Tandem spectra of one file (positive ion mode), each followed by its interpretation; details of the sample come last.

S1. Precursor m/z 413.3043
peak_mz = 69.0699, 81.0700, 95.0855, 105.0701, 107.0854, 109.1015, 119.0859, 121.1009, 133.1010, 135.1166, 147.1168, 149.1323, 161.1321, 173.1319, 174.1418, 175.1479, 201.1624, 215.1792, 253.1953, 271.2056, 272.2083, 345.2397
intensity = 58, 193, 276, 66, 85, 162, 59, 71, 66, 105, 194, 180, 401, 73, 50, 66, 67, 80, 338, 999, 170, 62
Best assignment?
Likely formula C27H40O3 ([M+H]+, ion C27H41O3+). RT = 7.0 min.
Assigned peaks: 69.0699: C5H9+; 81.0700: C6H9+; 95.0855: C7H11+; 105.0701: C8H9+; 107.0854: C8H11+; 109.1015: C8H13+; 119.0859: C9H11+; 121.1009: C9H13+; 133.1010: C10H13+; 135.1166: C10H15+; 147.1168: C11H15+; 149.1323: C11H17+; 161.1321: C12H17+; 173.1319: C13H17+; 175.1479: C13H19+; 215.1792: C16H23+; 253.1953: C19H25+; 271.2056: C19H27O+
Ranked candidates for C27H40O3 [M+H]+: C=C1CCC2(OC1)OC1CC3C4CC=C5CCCC(O)C5(C)C4CCC3(C)C1C2C 10%; C=C1CCC2(OC1)OC1CC3C4CCC5CC(=O)CCC5(C)C4CCC3(C)C1C2C (in silico) 5%; not listed 85%

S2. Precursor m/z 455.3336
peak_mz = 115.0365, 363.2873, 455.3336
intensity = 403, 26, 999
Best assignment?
Likely formula C24H48O6 ([M+Na]+, ion C24H48NaO6+). RT = 7.0 min.
Assigned peaks: 115.0365: C3H8NaO3+; 363.2873: C21H40NaO3+ loss of C3H8O3; 455.3336: C24H48NaO6+ precursor

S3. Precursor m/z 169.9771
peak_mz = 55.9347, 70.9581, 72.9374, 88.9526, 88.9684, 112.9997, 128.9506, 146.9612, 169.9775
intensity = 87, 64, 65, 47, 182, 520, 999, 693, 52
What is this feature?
Likely inorganic or metal-containing ion. RT = 7.1 min

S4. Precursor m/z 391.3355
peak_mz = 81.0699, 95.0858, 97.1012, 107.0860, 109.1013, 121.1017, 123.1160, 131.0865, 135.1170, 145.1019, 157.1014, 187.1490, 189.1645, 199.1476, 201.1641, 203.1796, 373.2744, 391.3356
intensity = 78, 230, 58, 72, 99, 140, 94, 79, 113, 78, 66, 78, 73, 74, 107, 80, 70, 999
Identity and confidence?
Ion formula probably C29H43+. RT = 7.1 min.
Assigned peaks: 81.0699: C6H9+; 95.0858: C7H11+; 97.1012: C7H13+; 107.0860: C8H11+; 109.1013: C8H13+; 121.1017: C9H13+; 123.1160: C9H15+; 135.1170: C10H15+; 145.1019: C11H13+; 157.1014: C12H13+; 189.1645: C14H21+; 199.1476: C15H19+; 201.1641: C15H21+; 203.1796: C15H23+; 391.3356: C29H43+ precursor

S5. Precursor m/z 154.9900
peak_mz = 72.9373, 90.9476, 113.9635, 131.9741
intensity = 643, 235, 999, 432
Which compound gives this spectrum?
Likely inorganic or metal-containing ion. RT = 7.1 min

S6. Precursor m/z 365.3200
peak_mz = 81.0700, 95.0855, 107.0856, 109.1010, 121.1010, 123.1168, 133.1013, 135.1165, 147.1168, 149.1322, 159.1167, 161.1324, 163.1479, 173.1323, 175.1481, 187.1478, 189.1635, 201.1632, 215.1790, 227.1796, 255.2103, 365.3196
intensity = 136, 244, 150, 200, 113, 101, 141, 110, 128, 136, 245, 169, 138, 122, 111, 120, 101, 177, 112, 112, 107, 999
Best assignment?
Ion formula probably C27H41+. RT = 7.1 min.
Assigned peaks: 81.0700: C6H9+; 95.0855: C7H11+; 107.0856: C8H11+; 109.1010: C8H13+; 121.1010: C9H13+; 123.1168: C9H15+; 133.1013: C10H13+; 135.1165: C10H15+; 147.1168: C11H15+; 149.1322: C11H17+; 159.1167: C12H15+; 161.1324: C12H17+; 163.1479: C12H19+; 173.1323: C13H17+; 175.1481: C13H19+; 187.1478: C14H19+; 189.1635: C14H21+; 201.1632: C15H21+; 215.1790: C16H23+; 227.1796: C17H23+; 255.2103: C19H27+; 365.3196: C27H41+ precursor

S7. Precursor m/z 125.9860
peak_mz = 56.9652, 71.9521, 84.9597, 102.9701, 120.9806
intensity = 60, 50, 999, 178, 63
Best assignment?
Probably not a sample metabolite as such: calcium adduct ion, CaC3H4NO2+. RT = 7.1 min

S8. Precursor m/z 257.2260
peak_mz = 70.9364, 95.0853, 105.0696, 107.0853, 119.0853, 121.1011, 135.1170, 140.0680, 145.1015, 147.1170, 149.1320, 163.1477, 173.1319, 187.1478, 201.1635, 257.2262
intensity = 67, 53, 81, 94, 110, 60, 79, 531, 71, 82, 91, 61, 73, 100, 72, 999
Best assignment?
Ion formula C19H29+; adduct and structure open. RT = 7.1 min.
Assigned peaks: 95.0853: C7H11+; 105.0696: C8H9+; 107.0853: C8H11+; 119.0853: C9H11+; 121.1011: C9H13+; 135.1170: C10H15+; 145.1015: C11H13+; 147.1170: C11H15+; 149.1320: C11H17+; 163.1477: C12H19+ loss of C7H10; 173.1319: C13H17+ loss of C6H12; 187.1478: C14H19+ loss of C5H10; 201.1635: C15H21+ loss of C4H8; 257.2262: C19H29+ precursor
Ranked candidates: Androstane-3,17-diol, CC12CCC3C(CCC4CC(O)CCC43C)C1CCC2O as [M+H-2H2O]+ 4%; C=C1CCCC2(C)C1CCC13CCC(CC12)C(C)(O)C3 as [M+H-H2O]+ 4%; CC1(O)CCCC2(C)C1CCC13CC4C(CC12)C4(C)C3 as [M+H-H2O]+ 3%; not listed 89%

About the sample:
Species: Mus musculus
Mass spectrometer: Q Exactive
Treatment: BBS (control)
Time: necropsy
Sleep: sleep deprivation
Latitude and longitude as deposited: 42.06 N, 87.67 W
Material: stool
Extract: methanol-water (1:1)
Strain: C57BL/6N
Method: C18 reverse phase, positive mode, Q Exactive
Title: ONR Primary - Stool
